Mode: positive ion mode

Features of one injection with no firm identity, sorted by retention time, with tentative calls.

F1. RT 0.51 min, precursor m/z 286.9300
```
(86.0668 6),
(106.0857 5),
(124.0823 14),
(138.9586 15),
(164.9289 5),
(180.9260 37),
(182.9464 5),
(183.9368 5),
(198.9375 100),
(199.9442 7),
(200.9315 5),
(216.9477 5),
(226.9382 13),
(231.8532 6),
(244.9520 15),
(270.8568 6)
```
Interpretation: Likely inorganic or metal-containing ion. (p = 0.65)

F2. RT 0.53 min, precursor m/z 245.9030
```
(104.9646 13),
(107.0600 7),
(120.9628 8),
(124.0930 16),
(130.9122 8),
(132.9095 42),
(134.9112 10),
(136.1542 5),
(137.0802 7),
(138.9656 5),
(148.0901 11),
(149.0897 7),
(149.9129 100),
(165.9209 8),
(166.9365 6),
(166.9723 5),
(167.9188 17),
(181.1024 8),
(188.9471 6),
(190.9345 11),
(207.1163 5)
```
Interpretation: Likely inorganic or metal-containing ion. (p = 0.80)

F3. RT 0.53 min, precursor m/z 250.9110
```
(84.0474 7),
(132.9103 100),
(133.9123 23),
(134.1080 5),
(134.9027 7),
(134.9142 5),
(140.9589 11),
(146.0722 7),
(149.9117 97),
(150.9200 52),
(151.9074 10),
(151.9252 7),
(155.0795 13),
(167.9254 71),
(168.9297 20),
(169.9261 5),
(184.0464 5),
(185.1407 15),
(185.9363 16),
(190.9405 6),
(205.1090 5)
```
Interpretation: Likely inorganic or metal-containing ion. (p = 0.80)

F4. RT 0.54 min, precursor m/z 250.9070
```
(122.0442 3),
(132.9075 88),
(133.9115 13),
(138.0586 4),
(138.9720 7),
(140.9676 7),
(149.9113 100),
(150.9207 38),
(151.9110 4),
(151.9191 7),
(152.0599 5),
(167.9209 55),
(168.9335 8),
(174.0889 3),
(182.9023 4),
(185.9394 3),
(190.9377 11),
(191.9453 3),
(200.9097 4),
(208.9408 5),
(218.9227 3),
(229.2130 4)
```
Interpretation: Likely inorganic or metal-containing ion. (p = 0.80)

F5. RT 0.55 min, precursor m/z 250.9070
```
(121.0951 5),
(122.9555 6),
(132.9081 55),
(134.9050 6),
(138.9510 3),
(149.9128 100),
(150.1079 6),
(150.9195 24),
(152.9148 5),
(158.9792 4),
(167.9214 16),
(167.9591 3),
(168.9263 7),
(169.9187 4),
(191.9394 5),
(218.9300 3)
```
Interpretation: Likely inorganic or metal-containing ion. (p = 0.80)

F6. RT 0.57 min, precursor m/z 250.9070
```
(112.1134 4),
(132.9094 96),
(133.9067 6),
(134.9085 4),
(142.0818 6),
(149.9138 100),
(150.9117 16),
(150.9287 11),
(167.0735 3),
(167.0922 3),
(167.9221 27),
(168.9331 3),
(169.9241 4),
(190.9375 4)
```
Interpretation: Likely inorganic or metal-containing ion. (p = 0.80)

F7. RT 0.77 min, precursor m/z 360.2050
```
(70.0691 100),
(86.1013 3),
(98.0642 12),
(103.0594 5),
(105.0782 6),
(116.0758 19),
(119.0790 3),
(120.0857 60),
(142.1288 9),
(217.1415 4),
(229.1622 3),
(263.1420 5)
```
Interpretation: Tentative composition C17H30NO7+. The call may need more than this one scan. Some main peaks are unassigned, so the spectrum may be mixed.

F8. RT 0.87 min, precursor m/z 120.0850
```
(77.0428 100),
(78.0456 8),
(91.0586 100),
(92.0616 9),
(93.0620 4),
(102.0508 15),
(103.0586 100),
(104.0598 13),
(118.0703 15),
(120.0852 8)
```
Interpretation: Ion formula C5H14NS+; adduct and structure open.
